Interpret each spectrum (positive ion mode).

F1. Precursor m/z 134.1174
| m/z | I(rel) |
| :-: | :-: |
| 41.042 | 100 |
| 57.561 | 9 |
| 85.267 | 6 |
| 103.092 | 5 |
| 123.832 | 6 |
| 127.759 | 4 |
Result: The ion is C6H16NO2+. Some main peaks are unassigned, so the spectrum may be mixed. Elutes at 27 s.

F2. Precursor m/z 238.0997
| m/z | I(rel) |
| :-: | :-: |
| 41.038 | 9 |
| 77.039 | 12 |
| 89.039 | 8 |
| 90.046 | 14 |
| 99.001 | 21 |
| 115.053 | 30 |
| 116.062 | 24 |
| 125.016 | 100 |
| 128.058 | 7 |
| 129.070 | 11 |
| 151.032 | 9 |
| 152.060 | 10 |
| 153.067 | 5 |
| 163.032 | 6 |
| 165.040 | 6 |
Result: Ion formula probably C13H17ClNO+. A better scan would help confirm this. Elutes at 29 s.

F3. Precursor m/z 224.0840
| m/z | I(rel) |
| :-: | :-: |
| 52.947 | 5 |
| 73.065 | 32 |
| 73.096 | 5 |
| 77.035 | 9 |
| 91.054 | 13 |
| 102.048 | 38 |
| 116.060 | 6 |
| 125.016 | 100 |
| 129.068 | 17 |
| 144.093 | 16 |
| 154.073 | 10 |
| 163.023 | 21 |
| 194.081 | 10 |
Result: Ion formula probably C12H15ClNO+. Elutes at 31 s.

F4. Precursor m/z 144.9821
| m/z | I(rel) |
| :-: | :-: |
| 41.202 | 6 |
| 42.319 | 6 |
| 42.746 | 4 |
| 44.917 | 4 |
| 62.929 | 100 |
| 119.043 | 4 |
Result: Ion formula probably C2H7ClO3P+. Some main peaks are unassigned, so the spectrum may be mixed. Elutes at 45 s.

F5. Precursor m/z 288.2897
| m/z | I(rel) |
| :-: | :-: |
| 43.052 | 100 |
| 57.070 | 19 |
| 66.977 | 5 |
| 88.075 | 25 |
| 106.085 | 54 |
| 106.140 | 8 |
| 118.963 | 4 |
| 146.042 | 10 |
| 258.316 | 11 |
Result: The ion is C17H38NO2+. A better scan would help confirm this. Some main peaks are unassigned, so the spectrum may be mixed. Elutes at 49 s.

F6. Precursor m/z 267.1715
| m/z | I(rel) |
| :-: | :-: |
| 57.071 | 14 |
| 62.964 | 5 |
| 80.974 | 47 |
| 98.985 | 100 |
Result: Candidate ion formulas, none certain: C14H28KO2+ (score 0.23, explains 66%). Elutes at 62 s.

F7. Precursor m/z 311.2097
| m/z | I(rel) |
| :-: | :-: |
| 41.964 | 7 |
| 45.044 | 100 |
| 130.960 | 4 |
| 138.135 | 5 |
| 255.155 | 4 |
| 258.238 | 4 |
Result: [M+Na]+ of C18H28N2O; best candidate, uncertain: Bupivacaine, CCCCN1CCCCC1C(=O)Nc1c(C)cccc1C. (p = 0.66). Elutes at 63 s.

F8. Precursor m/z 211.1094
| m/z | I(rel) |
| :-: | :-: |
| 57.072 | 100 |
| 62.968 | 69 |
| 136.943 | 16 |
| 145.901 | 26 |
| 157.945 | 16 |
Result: Likely formula C8H19O4P ([M+H]+, ion C8H20O4P+). Some main peaks are unassigned, so the spectrum may be mixed. Elutes at 63 s.

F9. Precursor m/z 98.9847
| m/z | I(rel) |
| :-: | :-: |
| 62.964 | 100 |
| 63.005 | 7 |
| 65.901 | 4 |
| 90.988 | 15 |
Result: Reads as inorganic or metal-containing ion. (p = 0.65). Elutes at 63 s.

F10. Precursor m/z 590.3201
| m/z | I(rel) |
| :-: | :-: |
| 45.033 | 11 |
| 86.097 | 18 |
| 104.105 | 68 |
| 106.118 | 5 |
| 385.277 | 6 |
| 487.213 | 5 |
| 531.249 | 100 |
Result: Tentatively the lipid LPC 22:6 (C30H50NO7P, [M+Na]+). (p = 0.59). Elutes at 66 s.
Annotated peaks: 45.033 = C2H5O+; 531.249 = C27H41NaO7P+ loss of C3H9N

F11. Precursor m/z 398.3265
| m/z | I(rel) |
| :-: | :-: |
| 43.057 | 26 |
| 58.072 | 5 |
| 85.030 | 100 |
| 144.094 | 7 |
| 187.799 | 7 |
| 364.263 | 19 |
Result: Ion formula probably C23H44NO4+. Some main peaks are unassigned, so the spectrum may be mixed. Elutes at 68 s.

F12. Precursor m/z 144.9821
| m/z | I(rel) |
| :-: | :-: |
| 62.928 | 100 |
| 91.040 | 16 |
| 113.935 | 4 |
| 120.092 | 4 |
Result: Ion formula probably C2H7ClO3P+. Some main peaks are unassigned, so the spectrum may be mixed. Elutes at 71 s.

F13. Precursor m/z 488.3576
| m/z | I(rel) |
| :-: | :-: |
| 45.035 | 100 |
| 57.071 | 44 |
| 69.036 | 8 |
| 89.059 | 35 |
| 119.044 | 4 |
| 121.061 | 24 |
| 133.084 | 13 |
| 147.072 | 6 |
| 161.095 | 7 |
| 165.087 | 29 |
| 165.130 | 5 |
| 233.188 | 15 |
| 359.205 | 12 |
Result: Ion formula probably C26H50NO7+. Elutes at 75 s.

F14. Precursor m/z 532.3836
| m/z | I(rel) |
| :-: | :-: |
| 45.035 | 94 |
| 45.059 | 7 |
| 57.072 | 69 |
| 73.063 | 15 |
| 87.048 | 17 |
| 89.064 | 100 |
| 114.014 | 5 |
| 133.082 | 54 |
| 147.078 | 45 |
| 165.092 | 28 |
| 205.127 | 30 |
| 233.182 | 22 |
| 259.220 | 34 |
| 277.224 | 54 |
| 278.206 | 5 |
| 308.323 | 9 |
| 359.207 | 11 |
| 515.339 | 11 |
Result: Ion formula probably C28H54NO8+. Some main peaks are unassigned, so the spectrum may be mixed. Elutes at 75 s.

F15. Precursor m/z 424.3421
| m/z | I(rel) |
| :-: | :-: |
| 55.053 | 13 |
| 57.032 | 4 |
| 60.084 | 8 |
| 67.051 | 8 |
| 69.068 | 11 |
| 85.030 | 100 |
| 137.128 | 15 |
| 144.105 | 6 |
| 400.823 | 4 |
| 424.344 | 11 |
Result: The ion is C25H46NO4+. A better scan would help confirm this. Some main peaks are unassigned, so the spectrum may be mixed. Elutes at 77 s.

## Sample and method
Organism or sample type: Mus musculus
Preparation in this study: Plasma lipidomics by CSH column LC-QTOF (Agilent 6530B), positive mode, MS/MS of pooled samples.
Study design: Plasma from NOD mice that progressed to type 1 diabetes or stayed non-diabetic was profiled by metabolomics and lipidomics to find biomarkers of beta-cell destruction and disease progression.
This injection: strain: NOD; method: CSH lipidomics, positive mode, MS/MS, Agilent 6530B QTOF; material: plasma; health: non-diabetic
Project: Metabolomics Workbench ST000075 - GNPS - Combined Metabolomics and Lipidomics of Type 1 Diabetes (QTOF)
MassIVE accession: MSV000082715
